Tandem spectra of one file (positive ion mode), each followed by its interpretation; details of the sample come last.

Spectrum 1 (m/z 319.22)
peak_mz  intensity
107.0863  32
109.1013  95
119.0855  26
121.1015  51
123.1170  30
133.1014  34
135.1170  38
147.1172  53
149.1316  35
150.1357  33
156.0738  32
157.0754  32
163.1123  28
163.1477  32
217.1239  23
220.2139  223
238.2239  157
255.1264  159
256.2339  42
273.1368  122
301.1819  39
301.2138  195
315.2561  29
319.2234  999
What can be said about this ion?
Fragments with one fitting formula: 163.1477 C12H19+, 149.1316 C11H17+, 147.1172 C11H15+, 135.1170 C10H15+, 133.1014 C10H13+, 123.1170 C9H15+, 119.0855 C9H11+, 109.1013 C8H13+, 107.0863 C8H11+. tR 322 s.

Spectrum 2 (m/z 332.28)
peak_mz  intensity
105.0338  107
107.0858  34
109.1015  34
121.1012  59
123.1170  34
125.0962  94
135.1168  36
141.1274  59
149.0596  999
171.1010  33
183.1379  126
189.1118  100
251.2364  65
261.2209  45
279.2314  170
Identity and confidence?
Fragments with one fitting formula: 141.1274 C9H17O+, 125.0962 C8H13O+. tR 322 s.

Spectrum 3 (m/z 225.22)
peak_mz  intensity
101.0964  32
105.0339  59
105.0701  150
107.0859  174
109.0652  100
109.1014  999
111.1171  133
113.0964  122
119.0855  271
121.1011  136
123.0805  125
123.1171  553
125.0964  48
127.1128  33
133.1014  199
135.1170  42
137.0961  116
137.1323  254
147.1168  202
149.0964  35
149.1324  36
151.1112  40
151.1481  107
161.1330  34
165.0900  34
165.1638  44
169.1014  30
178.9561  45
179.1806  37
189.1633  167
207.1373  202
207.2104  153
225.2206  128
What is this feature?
Fragments with one fitting formula: 151.1481 C11H19+, 137.1323 C10H17+, 123.1171 C9H15+, 113.0964 C7H13O+, 111.1171 C8H15+, 109.1014 C8H13+. tR 321 s.

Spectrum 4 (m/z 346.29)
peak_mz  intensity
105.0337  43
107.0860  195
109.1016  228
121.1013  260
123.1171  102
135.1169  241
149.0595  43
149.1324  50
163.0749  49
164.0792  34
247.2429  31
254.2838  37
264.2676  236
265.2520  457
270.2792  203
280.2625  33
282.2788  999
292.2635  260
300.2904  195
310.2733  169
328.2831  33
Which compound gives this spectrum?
Fragments with one fitting formula: 135.1169 C10H15+, 123.1171 C9H15+, 109.1016 C8H13+, 107.0860 C8H11+. tR 324 s.

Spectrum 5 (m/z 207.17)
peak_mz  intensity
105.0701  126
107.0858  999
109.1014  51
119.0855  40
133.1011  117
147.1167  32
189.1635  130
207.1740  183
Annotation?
Unknown. tR 322 s.

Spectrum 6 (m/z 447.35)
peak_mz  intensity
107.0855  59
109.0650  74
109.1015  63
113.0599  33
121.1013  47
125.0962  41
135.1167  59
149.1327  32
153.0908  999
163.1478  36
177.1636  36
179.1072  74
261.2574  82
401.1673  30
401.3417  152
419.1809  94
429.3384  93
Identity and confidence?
Fragments with one fitting formula: 135.1167 C10H15+, 109.1015 C8H13+, 109.0650 C7H9O+, 107.0855 C8H11+. tR 321 s.

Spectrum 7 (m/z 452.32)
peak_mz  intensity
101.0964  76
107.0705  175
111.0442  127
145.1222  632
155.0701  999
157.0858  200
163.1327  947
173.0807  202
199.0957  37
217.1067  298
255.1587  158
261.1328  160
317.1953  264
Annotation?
Fragments with one fitting formula: 163.1327 C8H19O3+, 111.0442 C6H7O2+, 107.0705 C4H11O3+, 101.0964 C6H13O+. tR 321 s.

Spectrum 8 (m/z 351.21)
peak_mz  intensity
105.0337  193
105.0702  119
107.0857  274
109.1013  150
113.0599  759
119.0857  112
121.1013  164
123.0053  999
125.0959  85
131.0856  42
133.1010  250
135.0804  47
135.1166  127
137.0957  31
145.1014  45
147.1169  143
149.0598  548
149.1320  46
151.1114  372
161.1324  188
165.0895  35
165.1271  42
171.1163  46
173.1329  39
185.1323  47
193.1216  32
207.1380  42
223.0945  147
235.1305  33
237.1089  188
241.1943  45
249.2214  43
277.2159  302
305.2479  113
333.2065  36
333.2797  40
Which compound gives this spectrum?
Fragments with one fitting formula: 161.1324 C12H17+, 147.1169 C11H15+, 135.1166 C10H15+, 133.1010 C10H13+, 119.0857 C9H11+, 113.0599 C6H9O2+, 109.1013 C8H13+, 107.0857 C8H11+, 105.0702 C8H9+. tR 316 s.

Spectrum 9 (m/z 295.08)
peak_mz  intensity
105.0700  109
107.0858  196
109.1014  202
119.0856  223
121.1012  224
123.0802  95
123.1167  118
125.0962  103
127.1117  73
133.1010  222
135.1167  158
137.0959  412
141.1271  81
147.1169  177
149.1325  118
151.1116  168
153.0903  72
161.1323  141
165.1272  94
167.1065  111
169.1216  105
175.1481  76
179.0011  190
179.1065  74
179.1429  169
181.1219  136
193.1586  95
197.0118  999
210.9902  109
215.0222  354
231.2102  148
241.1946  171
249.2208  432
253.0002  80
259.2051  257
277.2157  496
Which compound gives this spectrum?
Fragments with one fitting formula: 133.1010 C10H13+, 125.0962 C8H13O+, 119.0856 C9H11+, 109.1014 C8H13+, 107.0858 C8H11+, 105.0700 C8H9+. tR 320 s.

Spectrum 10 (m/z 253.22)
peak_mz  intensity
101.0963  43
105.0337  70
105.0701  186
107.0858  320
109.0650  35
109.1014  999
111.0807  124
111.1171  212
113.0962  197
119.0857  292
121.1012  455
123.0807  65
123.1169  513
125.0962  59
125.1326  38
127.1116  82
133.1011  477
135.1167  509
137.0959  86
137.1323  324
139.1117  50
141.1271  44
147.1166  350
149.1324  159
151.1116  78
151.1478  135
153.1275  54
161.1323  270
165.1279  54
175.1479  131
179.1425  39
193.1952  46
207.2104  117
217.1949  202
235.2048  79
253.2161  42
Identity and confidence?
Unknown. tR 322 s.

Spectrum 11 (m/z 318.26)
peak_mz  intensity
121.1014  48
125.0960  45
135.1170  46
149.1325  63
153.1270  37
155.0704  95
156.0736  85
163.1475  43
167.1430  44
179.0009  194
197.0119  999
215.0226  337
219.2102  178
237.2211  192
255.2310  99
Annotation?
Unknown. tR 321 s.

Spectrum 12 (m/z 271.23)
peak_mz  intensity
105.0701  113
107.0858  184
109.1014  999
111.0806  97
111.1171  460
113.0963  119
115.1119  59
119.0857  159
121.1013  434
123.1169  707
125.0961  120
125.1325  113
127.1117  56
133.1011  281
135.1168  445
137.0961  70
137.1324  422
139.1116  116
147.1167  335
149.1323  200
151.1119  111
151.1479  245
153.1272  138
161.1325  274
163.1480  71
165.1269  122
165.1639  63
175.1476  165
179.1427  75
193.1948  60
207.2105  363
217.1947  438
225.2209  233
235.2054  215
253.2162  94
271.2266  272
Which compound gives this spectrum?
Unassigned. tR 320 s.

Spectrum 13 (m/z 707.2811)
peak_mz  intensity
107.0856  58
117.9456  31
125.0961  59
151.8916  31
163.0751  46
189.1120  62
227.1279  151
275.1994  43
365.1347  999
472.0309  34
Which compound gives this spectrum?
Fragments with one fitting formula: 107.0856 C8H11+. tR 323 s.

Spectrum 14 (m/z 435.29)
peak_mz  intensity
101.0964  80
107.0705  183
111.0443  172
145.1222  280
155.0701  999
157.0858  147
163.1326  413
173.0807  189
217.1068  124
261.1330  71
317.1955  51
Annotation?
Fragments with one fitting formula: 163.1326 C8H19O3+, 111.0443 C6H7O2+, 107.0705 C4H11O3+, 101.0964 C6H13O+. tR 322 s.

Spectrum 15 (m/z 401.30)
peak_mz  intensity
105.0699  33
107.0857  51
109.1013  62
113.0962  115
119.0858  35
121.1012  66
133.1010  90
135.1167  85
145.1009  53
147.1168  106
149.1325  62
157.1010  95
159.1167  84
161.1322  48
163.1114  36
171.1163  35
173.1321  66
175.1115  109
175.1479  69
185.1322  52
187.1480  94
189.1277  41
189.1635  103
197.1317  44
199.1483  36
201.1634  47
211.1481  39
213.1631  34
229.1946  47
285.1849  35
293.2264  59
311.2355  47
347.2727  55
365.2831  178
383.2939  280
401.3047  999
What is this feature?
Fragments with one fitting formula: 173.1321 C13H17+, 171.1163 C13H15+, 161.1322 C12H17+, 159.1167 C12H15+, 157.1010 C12H13+, 149.1325 C11H17+, 147.1168 C11H15+, 145.1009 C11H13+, 135.1167 C10H15+, 133.1010 C10H13+, 119.0858 C9H11+, 113.0962 C7H13O+, 109.1013 C8H13+, 107.0857 C8H11+, 105.0699 C8H9+. tR 321 s.

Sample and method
Organisms in the study include: Homo sapiens, Felis catus
Acquired on: qExactive
Study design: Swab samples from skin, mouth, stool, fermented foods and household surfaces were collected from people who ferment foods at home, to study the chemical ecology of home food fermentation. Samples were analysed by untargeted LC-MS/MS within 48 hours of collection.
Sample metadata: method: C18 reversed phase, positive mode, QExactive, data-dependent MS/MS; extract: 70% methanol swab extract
Data set: Fermentation Festival Samples GNPS
Tags: Fermentation
